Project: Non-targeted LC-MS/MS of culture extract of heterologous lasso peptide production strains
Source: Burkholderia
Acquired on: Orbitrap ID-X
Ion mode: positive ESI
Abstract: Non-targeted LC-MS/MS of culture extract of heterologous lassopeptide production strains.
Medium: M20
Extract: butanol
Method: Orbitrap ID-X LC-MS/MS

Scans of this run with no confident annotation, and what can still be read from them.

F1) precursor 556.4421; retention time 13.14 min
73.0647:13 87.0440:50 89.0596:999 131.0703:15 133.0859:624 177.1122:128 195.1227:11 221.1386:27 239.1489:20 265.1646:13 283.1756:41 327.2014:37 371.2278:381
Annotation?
[M+NH4]+ of C28H58O9; probably Octaethylene glycol monododecyl ether, CCCCCCCCCCCCOCCOCCOCCOCCOCCOCCOCCOCCO or a near isomer. (p = 0.74).
Possible structures for C28H58O9 [M+NH4]+ (probability): Octaethylene glycol monododecyl ether, CCCCCCCCCCCCOCCOCCOCCOCCOCCOCCOCCOCCO (0.74) | none of these (0.26)
Peak formulas, by exact mass: 371.2278 C16H35O9+ | 283.1756 C12H27O7+ | 177.1122 C8H17O4+ | 133.0859 C6H13O3+ | 89.0596 C4H9O2+ | 87.0440 C4H7O2+

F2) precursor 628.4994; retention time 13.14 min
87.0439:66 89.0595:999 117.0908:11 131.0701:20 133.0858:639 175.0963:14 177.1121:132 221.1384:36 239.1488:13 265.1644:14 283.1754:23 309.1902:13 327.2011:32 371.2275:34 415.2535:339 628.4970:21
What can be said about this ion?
Tentatively CCCCCCCCCCCCCCOCCOCCOCCOCCOCCOCCOCCOCCOCCO or a related isomer (C32H66O10, [M+NH4]+). (p = 0.66).
Possible structures for C32H66O10 [M+NH4]+ (probability): CCCCCCCCCCCCCCOCCOCCOCCOCCOCCOCCOCCOCCOCCO (0.66) | none of these (0.34)
Peak formulas, by exact mass: 628.4970 C32H70NO10+ precursor | 415.2535 C18H39O10+ | 177.1121 C8H17O4+ | 133.0858 C6H13O3+ | 89.0595 C4H9O2+ | 87.0439 C4H7O2+

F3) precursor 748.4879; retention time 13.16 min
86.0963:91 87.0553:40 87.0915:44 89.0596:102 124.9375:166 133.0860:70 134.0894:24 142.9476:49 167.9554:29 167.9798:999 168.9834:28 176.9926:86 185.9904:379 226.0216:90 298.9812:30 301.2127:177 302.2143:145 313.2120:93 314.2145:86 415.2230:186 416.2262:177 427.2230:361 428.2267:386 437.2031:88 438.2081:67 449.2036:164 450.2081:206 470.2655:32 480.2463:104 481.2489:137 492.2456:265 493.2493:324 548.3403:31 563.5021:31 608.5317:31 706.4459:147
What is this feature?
Low-mass fragments fit 133.0860 C6H13O3+, 89.0596 C4H9O2+, 86.0963 C5H12N+.

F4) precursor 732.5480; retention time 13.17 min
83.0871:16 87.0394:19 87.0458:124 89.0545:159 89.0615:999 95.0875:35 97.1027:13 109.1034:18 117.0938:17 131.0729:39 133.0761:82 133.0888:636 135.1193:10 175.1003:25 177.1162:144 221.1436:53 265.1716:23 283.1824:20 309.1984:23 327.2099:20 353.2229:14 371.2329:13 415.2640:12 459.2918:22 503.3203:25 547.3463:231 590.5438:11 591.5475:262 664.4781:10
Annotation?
Best ion formula, uncertain: C36H78NO13+. A better scan would help confirm this. Some main peaks are unassigned, so the spectrum may be mixed.

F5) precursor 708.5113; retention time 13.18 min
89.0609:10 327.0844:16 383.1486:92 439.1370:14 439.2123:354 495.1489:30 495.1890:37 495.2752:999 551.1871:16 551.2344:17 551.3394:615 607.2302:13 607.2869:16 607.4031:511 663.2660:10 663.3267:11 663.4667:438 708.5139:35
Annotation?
Candidate ion formulas, none certain: C46H66N3O3+, score 0.10.

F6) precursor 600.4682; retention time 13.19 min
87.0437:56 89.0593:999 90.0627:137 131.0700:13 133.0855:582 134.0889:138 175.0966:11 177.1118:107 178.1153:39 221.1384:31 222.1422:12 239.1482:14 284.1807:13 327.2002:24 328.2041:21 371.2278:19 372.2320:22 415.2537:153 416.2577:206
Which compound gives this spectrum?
[M+NH4]+ of C30H62O10; probably Polidocanol, CCCCCCCCCCCCOCCOCCOCCOCCOCCOCCOCCOCCOCCO or a near isomer. Likely class: Organooxygen compounds. (p = 0.71).
Possible structures for C30H62O10 [M+NH4]+ (probability): Polidocanol, CCCCCCCCCCCCOCCOCCOCCOCCOCCOCCOCCOCCOCCO (0.71) | none of these (0.29)
Peak formulas, by exact mass: 415.2537 C18H39O10+ | 177.1118 C8H17O4+ | 133.0855 C6H13O3+ | 89.0593 C4H9O2+ | 87.0437 C4H7O2+

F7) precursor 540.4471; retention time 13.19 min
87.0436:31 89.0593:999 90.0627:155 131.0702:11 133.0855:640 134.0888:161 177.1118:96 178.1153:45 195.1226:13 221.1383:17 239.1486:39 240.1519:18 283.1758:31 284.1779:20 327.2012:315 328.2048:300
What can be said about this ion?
Tentatively CCCCCCCCCCCCCCOCCOCCOCCOCCOCCOCCOCCO or a related isomer (C28H58O8, [M+NH4]+). (p = 0.58).
Possible structures for C28H58O8 [M+NH4]+ (probability): CCCCCCCCCCCCCCOCCOCCOCCOCCOCCOCCOCCO (0.58) | none of these (0.42)
Peak formulas, by exact mass: 327.2012 C14H31O8+

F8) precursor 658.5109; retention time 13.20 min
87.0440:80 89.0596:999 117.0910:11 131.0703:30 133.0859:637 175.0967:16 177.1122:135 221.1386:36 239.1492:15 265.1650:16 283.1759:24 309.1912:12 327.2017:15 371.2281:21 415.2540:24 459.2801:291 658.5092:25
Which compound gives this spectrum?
C33H72NO11+; most likely C33H68O11 as [M+NH4]+. No structure assigned. Likely class: Organooxygen compounds. (p = 0.78).
Possible structures for C33H68O11 [M+NH4]+ (probability): C13-Alcohol-10-ethoxylate, CCCCCCCCCCCCCOCCOCCOCCOCCOCCOCCOCCOCCOCCOCCO (0.23) | CCCCCCCCCCCC(C)OCCOCCOCCOCCOCCOCCOCCOCCOCCOCCO (0.20) | CC(C)CCCCCCCCCCOCCOCCOCCOCCOCCOCCOCCOCCOCCOCCO (0.05) | none of these (0.52)
Peak formulas, by exact mass: 658.5092 C33H72NO11+ precursor | 459.2801 C20H43O11+ | 177.1122 C8H17O4+ | 133.0859 C6H13O3+ | 89.0596 C4H9O2+ | 87.0440 C4H7O2+
